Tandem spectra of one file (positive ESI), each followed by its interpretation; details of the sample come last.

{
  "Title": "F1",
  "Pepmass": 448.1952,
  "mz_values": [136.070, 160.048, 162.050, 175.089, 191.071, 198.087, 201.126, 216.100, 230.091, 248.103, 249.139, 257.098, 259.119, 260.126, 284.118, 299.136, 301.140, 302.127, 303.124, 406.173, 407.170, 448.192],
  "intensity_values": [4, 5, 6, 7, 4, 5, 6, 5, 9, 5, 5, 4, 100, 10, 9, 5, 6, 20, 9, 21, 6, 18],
  "assignment": ["", "", "C4H8N3O4+", "", "", "C8H12N3O3+", "", "C9H10N7+", "C12H12N3O2+", "C12H14N3O3+", "", "C8H13N6O4+", "C13H15N4O2+", "", "", "", "", "", "C18H15N4O+", "C18H24N5O6+ loss of CH2N2", "", "C19H26N7O6+ precursor"]
}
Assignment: Tentatively NC1=NC2NCC(CNc3ccc(C(=O)NC(CCC(=O)O)C(=O)O)cc3)NC2C(=O)N1 (C19H25N7O6, [M+H]+). Likely class: Carboxylic acids and derivatives. Confidence 0.54. Observed at 174 s.
Chance of each structure for C19H25N7O6 [M+H]+: NC1=NC2NCC(CNc3ccc(C(=O)NC(CCC(=O)O)C(=O)O)cc3)NC2C(=O)N1: 0.54; not listed: 0.46

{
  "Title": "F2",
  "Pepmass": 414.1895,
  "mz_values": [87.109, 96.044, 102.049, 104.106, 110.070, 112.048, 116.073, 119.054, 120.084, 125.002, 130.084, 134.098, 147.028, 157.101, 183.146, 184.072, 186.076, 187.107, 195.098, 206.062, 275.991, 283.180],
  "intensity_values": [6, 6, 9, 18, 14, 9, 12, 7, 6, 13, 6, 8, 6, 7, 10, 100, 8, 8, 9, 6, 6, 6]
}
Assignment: Fragments with one fitting formula: 157.101 C12H13+, 104.106 C5H14NO+. Commonly read as 104.106 (choline), though other structures fit. No confident formula. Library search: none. Observed at 179 s.

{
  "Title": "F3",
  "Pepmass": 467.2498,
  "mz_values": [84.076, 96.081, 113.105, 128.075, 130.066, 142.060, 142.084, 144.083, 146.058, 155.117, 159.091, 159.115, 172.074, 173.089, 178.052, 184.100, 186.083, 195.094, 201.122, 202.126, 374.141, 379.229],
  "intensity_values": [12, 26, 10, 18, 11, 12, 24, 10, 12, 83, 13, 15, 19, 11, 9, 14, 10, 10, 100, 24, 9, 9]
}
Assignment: Fragments with one fitting formula: 159.091 C10H11N2+, 142.060 C5H8N3O2+, 96.081 C6H10N+. No confident formula. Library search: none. Observed at 181 s.

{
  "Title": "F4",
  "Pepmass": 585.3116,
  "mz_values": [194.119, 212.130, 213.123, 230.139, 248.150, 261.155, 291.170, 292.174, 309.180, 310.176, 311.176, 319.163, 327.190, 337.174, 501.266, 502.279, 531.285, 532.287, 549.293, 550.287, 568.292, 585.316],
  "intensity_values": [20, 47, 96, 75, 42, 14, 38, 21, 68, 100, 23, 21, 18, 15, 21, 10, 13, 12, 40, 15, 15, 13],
  "assignment": ["", "C14H16N2+•", "C10H17N2O3+", "C11H20NO4+", "C11H22NO5+", "C10H21N4O4+", "C16H23N2O3+", "C13H26NO6+", "C16H25N2O4+", "C15H24N3O4+", "C19H23N2O2+", "", "C16H27N2O5+", "C17H25N2O5+", "C25H41O10+ loss of C2H4N4", "", "", "C24H42N3O10+ loss of C3H3N", "C27H41N4O8+ loss of 2 H2O", "", "", "C27H45N4O10+ precursor"]
}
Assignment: Likely formula C27H44N4O10 ([M+H]+, ion C27H45N4O10+). Confidence 0.83. Observed at 171 s.
Chance of each structure for C27H44N4O10 [M+H]+: CC(C)CC(NCC(=O)C(O)C(O)C(O)CO)C(=O)N1CCCC1C(=O)N1CCCC1C(=O)N1CCCC1C(=O)O (in silico): 0.11; CCC(C)C(NCC(=O)C(O)C(O)C(O)CO)C(=O)N1CCCC1C(=O)N1CCCC1C(=O)N1CCCC1C(=O)O (in silico): 0.03; not listed: 0.86

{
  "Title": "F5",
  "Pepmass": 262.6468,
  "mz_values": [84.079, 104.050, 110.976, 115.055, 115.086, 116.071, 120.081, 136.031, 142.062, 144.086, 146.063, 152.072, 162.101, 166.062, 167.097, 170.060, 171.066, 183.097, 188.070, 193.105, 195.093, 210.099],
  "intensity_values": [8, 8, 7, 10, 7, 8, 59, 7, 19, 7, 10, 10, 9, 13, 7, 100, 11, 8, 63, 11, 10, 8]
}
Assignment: No confident formula. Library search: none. Observed at 165 s.

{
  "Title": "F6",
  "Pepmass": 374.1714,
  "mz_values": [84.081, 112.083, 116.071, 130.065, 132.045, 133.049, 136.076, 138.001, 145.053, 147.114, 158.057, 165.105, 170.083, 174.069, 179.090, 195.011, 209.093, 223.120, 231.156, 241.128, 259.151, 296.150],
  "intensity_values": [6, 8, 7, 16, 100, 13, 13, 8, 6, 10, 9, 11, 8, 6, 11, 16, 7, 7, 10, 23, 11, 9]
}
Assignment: Fragments with one fitting formula: 136.076 C8H10NO+, 130.065 C9H8N+, 84.081 C5H10N+. Commonly read as 130.065 (indole methylene), though other structures fit. No confident formula. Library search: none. Observed at 174 s.

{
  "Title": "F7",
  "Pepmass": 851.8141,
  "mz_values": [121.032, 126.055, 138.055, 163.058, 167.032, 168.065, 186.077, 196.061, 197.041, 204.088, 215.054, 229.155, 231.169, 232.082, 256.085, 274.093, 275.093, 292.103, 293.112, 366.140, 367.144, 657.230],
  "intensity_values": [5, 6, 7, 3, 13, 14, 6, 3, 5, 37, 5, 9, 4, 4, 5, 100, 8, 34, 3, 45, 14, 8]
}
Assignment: Fragments with one fitting formula: 168.065 C8H10NO3+, 138.055 C7H8NO2+. No confident formula. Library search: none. Observed at 147 s.

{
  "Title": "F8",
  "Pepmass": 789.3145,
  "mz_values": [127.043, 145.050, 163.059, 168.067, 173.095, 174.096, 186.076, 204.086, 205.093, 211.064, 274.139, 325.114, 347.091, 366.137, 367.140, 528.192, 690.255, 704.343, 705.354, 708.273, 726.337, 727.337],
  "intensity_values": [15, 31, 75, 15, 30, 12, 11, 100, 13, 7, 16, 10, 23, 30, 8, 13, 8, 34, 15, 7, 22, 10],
  "assignment": ["", "C6H9O4+", "C6H11O5+", "", "", "", "C8H12NO4+", "C8H14NO5+", "", "", "", "C12H21O10+", "", "C24H18N2O2+•", "", "C20H34NO15+", "", "", "", "C30H46NO18+ loss of CH7NO3", "", ""]
}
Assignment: Tentative composition C31H53N2O21+. A better scan would help confirm this. Confidence 0.73. Observed at 153 s.

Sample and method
Organism or sample type: Mus musculus
Acquired on: maXis
Method: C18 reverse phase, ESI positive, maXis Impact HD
Material: feces
Background: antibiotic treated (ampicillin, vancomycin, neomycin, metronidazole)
Health: healthy
Extract: methanol-water (7:3)
Treatment: gavage of Glycocholic acid
Study: Antibiotic Mice All Tissue
